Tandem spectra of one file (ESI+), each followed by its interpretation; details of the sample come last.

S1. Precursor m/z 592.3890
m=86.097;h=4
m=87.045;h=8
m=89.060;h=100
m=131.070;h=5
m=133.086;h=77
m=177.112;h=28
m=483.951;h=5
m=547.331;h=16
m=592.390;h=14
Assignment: Ion C26H58NO13+, likely [M+NH4]+ of C26H54O13; structure open. Likely class: Organooxygen compounds. Estimated probability 0.77. Eluted at 4.2 min.
Annotated peaks: 87.045 = C4H7O2+; 89.060 = C4H9O2+; 131.070 = C6H11O3+; 133.086 = C6H13O3+; 177.112 = C8H17O4+; 592.390 = C26H58NO13+ precursor
Structure candidates for C26H54O13 [M+NH4]+, most likely first: CCOCCOCCOCCOCCOCCOCCOCCOCCOCCOCCOCCOCCO: 0.43; OCCOCCOCCOCCOCCOCCCCOCCOCCOCCOCCOCCOCCO: 0.05; something else: 0.52

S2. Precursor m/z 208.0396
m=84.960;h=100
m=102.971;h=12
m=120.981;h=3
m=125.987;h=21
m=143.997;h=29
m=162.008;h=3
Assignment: Probably not a sample metabolite as such: calcium adduct ion, CaC7H10N3O2+. Estimated probability 0.80. Eluted at 4.2 min.

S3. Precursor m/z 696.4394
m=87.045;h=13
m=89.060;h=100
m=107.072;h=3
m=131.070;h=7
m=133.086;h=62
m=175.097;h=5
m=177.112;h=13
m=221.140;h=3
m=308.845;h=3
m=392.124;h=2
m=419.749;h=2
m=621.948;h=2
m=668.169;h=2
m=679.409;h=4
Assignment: Likely HO-PEG15-OH, OCCOCCOCCOCCOCCOCCOCCOCCOCCOCCOCCOCCOCCOCCOCCO (C30H62O16, [M+NH4]+). Likely class: Organooxygen compounds. Estimated probability 0.89. Eluted at 4.5 min.
Annotated peaks: 87.045 = C4H7O2+; 89.060 = C4H9O2+ (*CCOCCO); 131.070 = C6H11O3+; 133.086 = C6H13O3+ (*CCOCCOCCO); 175.097 = C8H15O4+; 177.112 = C8H17O4+ (*CCOCCOCCOCCO)
Structure candidates for C30H62O16 [M+NH4]+, most likely first: HO-PEG15-OH, OCCOCCOCCOCCOCCOCCOCCOCCOCCOCCOCCOCCOCCOCCOCCO: 0.89; something else: 0.11

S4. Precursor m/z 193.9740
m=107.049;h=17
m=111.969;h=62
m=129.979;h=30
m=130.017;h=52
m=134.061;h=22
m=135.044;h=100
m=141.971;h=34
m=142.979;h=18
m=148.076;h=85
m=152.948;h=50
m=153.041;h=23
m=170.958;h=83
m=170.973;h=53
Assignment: Likely inorganic or metal-containing ion. A better scan would help confirm this. Estimated probability 0.78. Eluted at 4.6 min.

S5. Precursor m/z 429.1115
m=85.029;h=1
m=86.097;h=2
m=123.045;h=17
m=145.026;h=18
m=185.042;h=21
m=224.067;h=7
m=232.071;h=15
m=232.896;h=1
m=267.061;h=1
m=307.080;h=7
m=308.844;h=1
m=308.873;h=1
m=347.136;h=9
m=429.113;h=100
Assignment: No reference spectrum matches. Formula: undetermined. Fragments with one fitting formula: 123.045 C7H7O2+, 86.097 C5H12N+, 85.029 C4H5O2+. Eluted at 4.8 min.

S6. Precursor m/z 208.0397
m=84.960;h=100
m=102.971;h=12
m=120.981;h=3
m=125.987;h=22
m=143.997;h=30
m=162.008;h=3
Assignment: Probably not a sample metabolite as such: calcium adduct ion, CaC7H10N3O2+. Estimated probability 0.80. Eluted at 4.9 min.

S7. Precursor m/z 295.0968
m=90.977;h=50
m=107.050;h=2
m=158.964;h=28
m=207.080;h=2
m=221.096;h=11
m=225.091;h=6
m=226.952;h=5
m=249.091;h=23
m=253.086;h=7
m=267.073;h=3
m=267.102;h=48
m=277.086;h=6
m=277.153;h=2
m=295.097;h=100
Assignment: Ion formula C18H15O4+; adduct and structure open. Another ion of the same compound would help confirm this. Eluted at 5.1 min.

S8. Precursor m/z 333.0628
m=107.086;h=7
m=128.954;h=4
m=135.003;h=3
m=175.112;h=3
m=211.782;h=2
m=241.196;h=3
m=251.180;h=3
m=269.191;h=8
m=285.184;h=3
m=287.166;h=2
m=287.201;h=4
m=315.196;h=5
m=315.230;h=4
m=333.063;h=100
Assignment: Ion formula C12H14N4NaO4S+; adduct and structure open. Another ion of the same compound would help confirm this. Eluted at 5.5 min.

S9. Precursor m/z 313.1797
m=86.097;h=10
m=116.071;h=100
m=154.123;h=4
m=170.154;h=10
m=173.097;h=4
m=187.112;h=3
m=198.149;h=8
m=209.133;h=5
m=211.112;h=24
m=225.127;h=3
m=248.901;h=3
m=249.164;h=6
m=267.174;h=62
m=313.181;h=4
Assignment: Ion formula C20H25O3+; adduct and structure open. Much of the strong signal is not assigned to this ion. Eluted at 5.7 min.

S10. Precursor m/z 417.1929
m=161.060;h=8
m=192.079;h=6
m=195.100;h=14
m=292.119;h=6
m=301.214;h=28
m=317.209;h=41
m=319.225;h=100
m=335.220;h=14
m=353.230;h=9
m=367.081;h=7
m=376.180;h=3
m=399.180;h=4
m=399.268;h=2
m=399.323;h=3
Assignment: Ion formula probably C18H34NaO7S+. Estimated probability 0.66. Eluted at 5.7 min.
Annotated peaks: 161.060 = C10H9O2+; 195.100 = C9H16NaO3+; 319.225 = C18H32NaO3+ (loss of H2O4S); 335.220 = C18H32NaO4+ (loss of H2O3S); 353.230 = C18H34NaO5+ (loss of O2S)
Structure candidates for C18H34O7S [M+Na]+, most likely first: 8-(3-octyloxiran-2-yl)-8-sulfooctaneperoxoic acid, CCCCCCCCC1OC1C(CCCCCCC(=O)OO)S(=O)(=O)O: 0.08; 9-(3-heptyloxiran-2-yl)-9-sulfononaneperoxoic acid, CCCCCCCC1OC1C(CCCCCCCC(=O)OO)S(=O)(=O)O: 0.07; 10-hydroxy-11-(3-pentyloxiran-2-yl)-9-sulfoundecanoic acid, CCCCCC1OC1CC(O)C(CCCCCCCC(=O)O)S(=O)(=O)O: 0.06; something else: 0.79

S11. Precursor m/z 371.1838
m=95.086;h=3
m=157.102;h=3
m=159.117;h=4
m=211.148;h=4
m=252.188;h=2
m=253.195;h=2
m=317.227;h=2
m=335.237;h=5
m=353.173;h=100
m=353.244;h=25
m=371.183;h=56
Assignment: Ion formula probably C20H28NaO5+. Estimated probability 0.53. Eluted at 5.9 min.
Annotated peaks: 353.173 = C20H26NaO4+ (loss of H2O); 371.183 = C20H28NaO5+ precursor

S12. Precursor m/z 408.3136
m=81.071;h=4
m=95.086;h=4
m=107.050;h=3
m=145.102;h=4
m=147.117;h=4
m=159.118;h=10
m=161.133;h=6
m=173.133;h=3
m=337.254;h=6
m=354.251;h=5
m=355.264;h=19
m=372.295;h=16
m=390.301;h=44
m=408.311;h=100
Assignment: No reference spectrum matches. Formula: undetermined. Fragments with one fitting formula: 173.133 C13H17+, 161.133 C12H17+, 159.118 C12H15+, 147.117 C11H15+, 145.102 C11H13+, 107.050 C7H7O+, 95.086 C7H11+, 81.071 C6H9+. Eluted at 6.0 min.

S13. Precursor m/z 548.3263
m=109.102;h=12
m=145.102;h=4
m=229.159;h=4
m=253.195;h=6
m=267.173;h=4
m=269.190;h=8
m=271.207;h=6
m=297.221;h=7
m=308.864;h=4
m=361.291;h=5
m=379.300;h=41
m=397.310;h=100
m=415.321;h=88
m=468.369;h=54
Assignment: Ion formula C27H50NO8S+; adduct and structure open. Eluted at 6.5 min.

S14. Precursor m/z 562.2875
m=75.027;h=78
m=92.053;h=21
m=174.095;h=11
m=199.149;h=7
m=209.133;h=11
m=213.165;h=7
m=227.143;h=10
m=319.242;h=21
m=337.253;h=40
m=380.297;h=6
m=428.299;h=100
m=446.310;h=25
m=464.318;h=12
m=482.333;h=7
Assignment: Ion C27H48NO7S2+, likely [M+H]+ of C27H47NO7S2; structure open. Likely class: Steroids and steroid derivatives. Estimated probability 0.86. Eluted at 6.7 min.
Annotated peaks: 75.027 = C3H7S+; 92.053 = C3H10NS+; 174.095 = C8H16NOS+; 199.149 = C15H19+; 209.133 = C16H17+; 213.165 = C16H21+; 227.143 = C16H19O+; 319.242 = C24H31+; 337.253 = C24H33O+; 380.297 = C26H38NO+ (loss of CH10O6S2); 482.333 = C27H48NO4S+ (loss of SO3)
Structure candidates for C27H47NO7S2 [M+H]+, most likely first: CSCCNC(=O)CCC(C)C1CCC2C3C(O)CC4CC(OS(=O)(=O)O)CCC4(C)C3CC(O)C12C (in silico): 0.15; CSCCNC(=O)CCC(C)C1CCC2C3C(OS(=O)(=O)O)CC4CC(O)CCC4(C)C3CC(O)C12C (in silico): 0.04; something else: 0.81

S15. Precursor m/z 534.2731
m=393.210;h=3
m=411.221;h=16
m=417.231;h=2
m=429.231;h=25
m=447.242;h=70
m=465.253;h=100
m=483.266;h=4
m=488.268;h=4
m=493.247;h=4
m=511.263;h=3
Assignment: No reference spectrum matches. Ranked ion formulas (unconfirmed): C25H44NO9S+ (91% of fragment height); C28H41ClN3O5+ (89% of fragment height). Eluted at 6.7 min.

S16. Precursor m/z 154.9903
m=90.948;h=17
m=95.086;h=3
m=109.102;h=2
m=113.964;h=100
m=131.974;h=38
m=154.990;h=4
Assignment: Probably not a sample metabolite as such: iron adduct ion, FeC4H7N2O+. Estimated probability 0.92. Eluted at 7.0 min.

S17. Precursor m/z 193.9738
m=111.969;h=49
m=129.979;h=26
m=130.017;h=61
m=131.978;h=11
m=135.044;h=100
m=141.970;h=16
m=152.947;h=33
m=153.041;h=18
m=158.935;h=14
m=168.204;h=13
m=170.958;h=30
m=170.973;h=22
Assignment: Likely inorganic or metal-containing ion. A better scan would help confirm this. Estimated probability 0.78. Eluted at 7.4 min.

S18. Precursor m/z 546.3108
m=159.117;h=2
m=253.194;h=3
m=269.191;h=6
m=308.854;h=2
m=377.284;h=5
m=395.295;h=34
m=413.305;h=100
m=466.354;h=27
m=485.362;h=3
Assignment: Ion formula probably C27H48NO8S+. Eluted at 7.5 min.

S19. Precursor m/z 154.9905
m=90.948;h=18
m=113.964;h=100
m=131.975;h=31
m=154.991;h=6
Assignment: Likely inorganic or metal-containing ion. Estimated probability 0.80. Eluted at 7.6 min.

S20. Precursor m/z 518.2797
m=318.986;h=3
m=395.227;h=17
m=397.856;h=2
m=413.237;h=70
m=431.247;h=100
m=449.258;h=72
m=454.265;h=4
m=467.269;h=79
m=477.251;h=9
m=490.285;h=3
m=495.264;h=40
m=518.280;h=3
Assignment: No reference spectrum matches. Ranked ion formulas (unconfirmed): C25H44NO8S+ (76% of fragment height). Eluted at 7.9 min.

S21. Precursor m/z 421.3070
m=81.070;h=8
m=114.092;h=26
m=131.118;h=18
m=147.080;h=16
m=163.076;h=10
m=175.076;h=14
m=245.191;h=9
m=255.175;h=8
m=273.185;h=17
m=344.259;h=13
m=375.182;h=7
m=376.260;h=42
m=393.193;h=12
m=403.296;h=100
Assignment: Ion C24H41N2O4+, likely [M+H]+ of C24H40N2O4; structure open. Estimated probability 0.79. Eluted at 8.1 min.
Annotated peaks: 81.070 = C6H9+; 114.092 = C6H12NO+; 131.118 = C6H15N2O+; 147.080 = C10H11O+; 163.076 = C10H11O2+; 175.076 = C11H11O2+; 245.191 = C17H25O+ (loss of C7H16N2O3); 344.259 = C22H34NO2+ (loss of C2H7NO2); 403.296 = C24H39N2O3+ (loss of H2O)

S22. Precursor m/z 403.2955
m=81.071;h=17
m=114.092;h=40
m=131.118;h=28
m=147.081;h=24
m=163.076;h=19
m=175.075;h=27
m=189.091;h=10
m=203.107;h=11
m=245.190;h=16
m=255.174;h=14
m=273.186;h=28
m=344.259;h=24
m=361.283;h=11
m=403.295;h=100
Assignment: Ion formula probably C24H39N2O3+. Another ion of the same compound would help confirm this. Estimated probability 0.86. Eluted at 8.1 min.
Annotated peaks: 81.071 = C6H9+; 114.092 = C6H12NO+; 131.118 = C6H15N2O+; 147.081 = C10H11O+; 163.076 = C10H11O2+; 175.075 = C11H11O2+; 189.091 = C12H13O2+; 203.107 = C13H15O2+; 245.190 = C17H25O+ (loss of C7H14N2O2); 273.186 = C18H25O2+ (loss of C6H14N2O); 344.259 = C22H34NO2+ (loss of C2H5NO); 403.295 = C24H39N2O3+ precursor

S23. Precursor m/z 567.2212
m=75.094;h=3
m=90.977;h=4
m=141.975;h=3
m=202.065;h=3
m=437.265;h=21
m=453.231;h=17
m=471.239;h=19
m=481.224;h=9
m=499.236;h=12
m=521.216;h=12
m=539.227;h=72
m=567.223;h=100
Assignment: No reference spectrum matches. Formula: undetermined. Losses from the precursor: CO to 539.227, CH2O2 to 521.216. Eluted at 8.8 min.

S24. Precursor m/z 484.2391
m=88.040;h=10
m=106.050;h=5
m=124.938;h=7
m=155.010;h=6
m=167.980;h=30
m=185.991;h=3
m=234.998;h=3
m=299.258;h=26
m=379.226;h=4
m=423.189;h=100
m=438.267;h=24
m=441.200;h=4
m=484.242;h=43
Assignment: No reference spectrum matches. Formula: undetermined. Fragments with one fitting formula: 106.050 C3H8NO3+, 88.040 C3H6NO2+. Eluted at 8.9 min.

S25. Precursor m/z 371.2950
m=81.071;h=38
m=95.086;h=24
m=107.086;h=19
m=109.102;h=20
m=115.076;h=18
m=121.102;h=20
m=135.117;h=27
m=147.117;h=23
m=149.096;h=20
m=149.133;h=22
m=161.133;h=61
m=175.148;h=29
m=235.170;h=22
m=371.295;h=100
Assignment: [M+H-2H2O]+ of C25H42O4; probably Methyl Deoxycholate, COC(=O)CCC(C)C1CCC2C3CCC4CC(O)CCC4(C)C3CC(O)C12C or a near isomer. Likely class: Steroids and steroid derivatives. Estimated probability 0.84. Eluted at 9.1 min.
Annotated peaks: 81.071 = C6H9+; 95.086 = C7H11+; 107.086 = C8H11+; 109.102 = C8H13+; 115.076 = C6H11O2+; 121.102 = C9H13+; 135.117 = C10H15+; 147.117 = C11H15+; 149.096 = C10H13O+; 149.133 = C11H17+; 161.133 = C12H17+; 175.148 = C13H19+ (loss of C12H20O2); 235.170 = C15H23O2+ (loss of C10H16); 371.295 = C25H39O2+ precursor
Structure candidates, most likely first: Methyl Deoxycholate, COC(=O)CCC(C)C1CCC2C3CCC4CC(O)CCC4(C)C3CC(O)C12C as [M+H-2H2O]+: 0.24; COC(=O)CCC(C)C1CCC2C3C(O)CC4CC(O)CCC4(C)C3CCC12C as [M+H-2H2O]+: 0.06; COC(=O)CCC(C)C1CCC2C3CCC4C=CCCC4(C)C3CC(O)C12C as [M+H-H2O]+: 0.05; COC(=O)CCC(C)C1CCC2C3CCC4CC(O)CCC4(C)C3C(O)CC12C as [M+H-2H2O]+: 0.05; CC(CCC(=O)O)C1(C)CCC2C3C(O)CC4CC(O)CCC4(C)C3CCC21C as [M+H-2H2O]+: 0.03; something else: 0.57

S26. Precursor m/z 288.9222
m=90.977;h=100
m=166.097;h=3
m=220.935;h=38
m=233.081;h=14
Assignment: Likely inorganic or metal-containing ion. Estimated probability 0.80. Eluted at 9.3 min.

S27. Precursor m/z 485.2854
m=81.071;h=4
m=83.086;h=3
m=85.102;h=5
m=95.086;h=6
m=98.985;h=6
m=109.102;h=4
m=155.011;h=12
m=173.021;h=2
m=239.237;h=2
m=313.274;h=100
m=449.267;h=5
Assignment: Likely the lipid LPG 16:0 (C22H45O9P, [M+H]+). Estimated probability 0.71. Eluted at 9.5 min.
Annotated peaks: 85.102 = C6H13+; 95.086 = C7H11+; 98.985 = H4O4P+; 155.011 = C3H8O5P+; 313.274 = C19H37O3+ (loss of C3H9O6P); 449.267 = C22H42O7P+ (loss of 2 H2O)

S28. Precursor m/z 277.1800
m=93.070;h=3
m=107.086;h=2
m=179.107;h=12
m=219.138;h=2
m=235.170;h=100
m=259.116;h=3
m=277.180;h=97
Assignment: Ion C17H25O3+, likely [M+H]+ of C17H24O3; structure open. Estimated probability 0.73. Eluted at 9.6 min.
Annotated peaks: 179.107 = C11H15O2+ (loss of C6H10O); 235.170 = C15H23O2+ (loss of C2H2O); 277.180 = C17H25O3+ precursor
Structure candidates for C17H24O3 [M+H]+, most likely first: (3,6-ditert-butyl-2-formylphenyl) acetate, CC(=O)Oc1c(C(C)(C)C)ccc(C(C)(C)C)c1C=O: 0.09; (2,6-ditert-butyl-4-formylphenyl) acetate, CC(=O)Oc1c(C(C)(C)C)cc(C=O)cc1C(C)(C)C: 0.04; CC(=O)OC=C1C=C(C(C)(C)C)C(=O)C(C(C)(C)C)=C1: 0.03; something else: 0.84

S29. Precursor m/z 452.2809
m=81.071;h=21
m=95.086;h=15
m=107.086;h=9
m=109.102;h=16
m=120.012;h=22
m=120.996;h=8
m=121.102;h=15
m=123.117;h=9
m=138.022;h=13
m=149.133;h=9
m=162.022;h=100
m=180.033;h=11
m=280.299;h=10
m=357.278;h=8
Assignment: Tentatively CC(=O)NC(CS(=O)CC=C(C)CCC=C(C)CCC=C(C)CCC=C(C)C)C(=O)O (C25H41NO4S, [M+H]+). Estimated probability 0.51. Eluted at 9.7 min.
Annotated peaks: 81.071 = C6H9+; 95.086 = C7H11+; 107.086 = C8H11+; 109.102 = C8H13+; 120.012 = C3H6NO2S+; 120.996 = C3H5O3S+; 121.102 = C9H13+; 123.117 = C9H15+; 138.022 = C3H8NO3S+; 149.133 = C11H17+; 162.022 = C5H8NO3S+; 180.033 = C5H10NO4S+
Structure candidates for C25H41NO4S [M+H]+, most likely first: CC(=O)NC(CS(=O)CC=C(C)CCC=C(C)CCC=C(C)CCC=C(C)C)C(=O)O: 0.51; something else: 0.49

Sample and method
Mass spectrometer: Q Exactive
Study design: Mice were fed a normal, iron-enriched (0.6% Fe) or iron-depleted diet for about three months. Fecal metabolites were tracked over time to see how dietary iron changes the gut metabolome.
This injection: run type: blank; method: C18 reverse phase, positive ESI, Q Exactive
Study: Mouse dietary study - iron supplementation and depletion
